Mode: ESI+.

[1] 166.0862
>40%: [103.0545 [C8H7+ loss of CH5NO2] 120.0810 [C8H10N+ loss of CH2O2]]
10-40%: [104.0575]
<10%: [91.0540 93.0699 102.0459 107.0497 118.0647 119.0722 121.0834]
Which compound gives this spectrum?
[M+H]+ of C9H11NO2; best candidate, uncertain: Phenylalanine, NC(Cc1ccccc1)C(=O)O. (p = 0.67). RT = 32 s.
Candidates for C9H11NO2 [M+H]+, with the chance of each: 0.67 Phenylalanine, NC(Cc1ccccc1)C(=O)O; 0.33 other

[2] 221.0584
>40%: [108.0676 [C6H8N2+•] 120.0804 [C8H10N+ loss of C2ClN3] 185.0817 [C10H9N4+ loss of HCl] 186.0897 [C10H10N4+•]]
10-40%: [103.0532 [C8H7+ loss of C2H3ClN4] 107.0592 [C6H7N2+ loss of C4H3ClN2] 110.0701 [C5H8N3+ loss of C5H2ClN] 130.0630 170.0692 187.0900]
Identity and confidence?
Ion C10H10ClN4+, likely [M+H]+ of C10H9ClN4; structure open. (p = 0.78). RT = 37 s

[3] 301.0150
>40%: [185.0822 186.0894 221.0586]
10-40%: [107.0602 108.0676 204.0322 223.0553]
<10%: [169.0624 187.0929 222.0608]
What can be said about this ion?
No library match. Tentative formulas, best first: C10H10ClN4O3S+ (score 0.21, explains 67%). Losses from the precursor: SO3 to 221.0586. RT = 42 s

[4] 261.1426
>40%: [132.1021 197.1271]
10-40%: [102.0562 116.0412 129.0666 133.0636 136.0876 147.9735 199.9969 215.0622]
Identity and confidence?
Best ion formula, uncertain: C11H21N2O5+. A better scan would help confirm this. RT = 44 s

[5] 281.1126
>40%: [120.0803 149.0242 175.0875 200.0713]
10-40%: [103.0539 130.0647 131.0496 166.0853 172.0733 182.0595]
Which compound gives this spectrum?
Tentatively Asp-Phe, NC(CC(=O)O)C(=O)NC(Cc1ccccc1)C(=O)O or a related isomer (C13H16N2O5, [M+H]+). RT = 59 s

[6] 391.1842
>40%: [124.0395 [C6H6NO2+] 157.0608 [C6H9N2O3+] 175.0692 189.1256 203.0662 [C7H11N2O5+ loss of C8H16N2O3] 230.1369 [C11H20NO4+ loss of C4H7N3O4] 327.1646 [C14H23N4O5+ loss of CH2O2 + H2O]]
10-40%: [309.1766 [C11H25N4O6+ loss of C4H2O2] 329.1776 373.1920]
What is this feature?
Best ion formula, uncertain: C15H27N4O8+. A better scan would help confirm this. (p = 0.53). RT = 60 s

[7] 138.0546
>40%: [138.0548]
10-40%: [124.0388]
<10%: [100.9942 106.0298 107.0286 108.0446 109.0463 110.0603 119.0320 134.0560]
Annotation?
The ion is C7H8NO2+. RT = 64 s

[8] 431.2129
>40%: [201.1222 [C9H17N2O3+] 203.1019 [C8H15N2O4+]]
10-40%: [110.0702 [C5H8N3+] 156.0960 185.0473 [C11H7NO2+•] 215.1383 [C10H19N2O3+] 271.2399]
<10%: [187.1065 [C8H15N2O3+] 206.0402 [C5H8N3O6+] 210.0964 [C7H16NO6+]]
Best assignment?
Ion C18H31N4O8+, likely [M+H]+ of C18H30N4O8; structure open. (p = 0.82). RT = 75 s

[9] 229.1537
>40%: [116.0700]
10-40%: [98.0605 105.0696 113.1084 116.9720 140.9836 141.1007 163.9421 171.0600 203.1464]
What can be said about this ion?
Best ion formula, uncertain: C11H21N2O3+. A better scan would help confirm this. Much of the strong signal is not assigned to this ion. RT = 79 s

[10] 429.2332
>40%: [215.1376 [C10H19N2O3+]]
10-40%: [118.0840 169.0981 185.0905 [C8H13N2O3+] 187.1073 [C8H15N2O3+] 213.0866 [C9H13N2O4+] 215.1034 [C12H13N3O+•] 216.1406 330.1680]
<10%: [143.1164 [C7H15N2O+]]
Identity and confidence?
Best ion formula, uncertain: C19H33N4O7+. (p = 0.66). RT = 88 s.
Candidates for C19H32N4O7 [M+H]+, with the chance of each: 0.06 CC(C)C(N)C(=O)NC(CC(=O)O)C(=O)N1CCCC1C(=O)NC(C(=O)O)C(C)C (in silico); 0.04 CC(C)C(NC(=O)C1CCCN1C(=O)C(NC(=O)C(N)CC(=O)O)C(C)C)C(=O)O (in silico); 0.90 other

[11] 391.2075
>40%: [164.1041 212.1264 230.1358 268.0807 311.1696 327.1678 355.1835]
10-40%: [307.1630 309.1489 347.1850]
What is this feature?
The ion is C17H31N2O8+. A better scan would help confirm this. RT = 90 s

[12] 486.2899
>40%: [185.1634 [C10H21N2O+] 187.1062 [C8H15N2O3+] 274.1415]
10-40%: [157.0952 159.0720 187.1446 [C9H19N2O2+] 188.1127 [C6H14N5O2+] 213.1607 300.1886 [C9H26N5O6+ loss of C13H14O] 373.0885]
What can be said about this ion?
Ion C22H40N5O7+, likely [M+H]+ of C22H39N5O7; structure open. Class: Polypeptides. A better scan would help confirm this. (p = 0.86). RT = 138 s.
Candidates for C22H39N5O7 [M+H]+, with the chance of each: 0.13 CC(C)CC(NC(=O)C(N)C(C)C)C(=O)NC(CO)C(=O)N1CCCC1C(=O)NC(C)C(=O)O; 0.87 other

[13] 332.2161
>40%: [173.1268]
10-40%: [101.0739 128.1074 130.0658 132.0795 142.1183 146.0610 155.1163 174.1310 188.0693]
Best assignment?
The ion is C15H30N3O5+. A better scan would help confirm this. RT = 139 s

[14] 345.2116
>40%: [141.1017 [C7H13N2O+] 186.1252 201.1234 [C9H17N2O3+ loss of C6H12N2O2]]
10-40%: [114.1097 116.0714 155.1185 183.1140 187.1043 200.1412 269.1466]
Best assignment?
Ion C15H29N4O5+, likely [M+H]+ of C15H28N4O5; structure open. A better scan would help confirm this. (p = 0.90). RT = 147 s.
Candidates for C15H28N4O5 [M+H]+, with the chance of each: 0.15 Asn-Val-Leu, CC(C)CC(NC(=O)C(NC(=O)C(N)CC(N)=O)C(C)C)C(=O)O; 0.04 Asn-Val-Ile, CCC(C)C(NC(=O)C(NC(=O)C(N)CC(N)=O)C(C)C)C(=O)O; 0.81 other

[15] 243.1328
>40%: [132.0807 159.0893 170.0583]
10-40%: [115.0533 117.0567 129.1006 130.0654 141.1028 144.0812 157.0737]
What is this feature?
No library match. No formula scored well. RT = 156 s

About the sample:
Listed for the study as a whole: Homo sapiens, Rattus norvegicus
MS platform: maXis
Preparation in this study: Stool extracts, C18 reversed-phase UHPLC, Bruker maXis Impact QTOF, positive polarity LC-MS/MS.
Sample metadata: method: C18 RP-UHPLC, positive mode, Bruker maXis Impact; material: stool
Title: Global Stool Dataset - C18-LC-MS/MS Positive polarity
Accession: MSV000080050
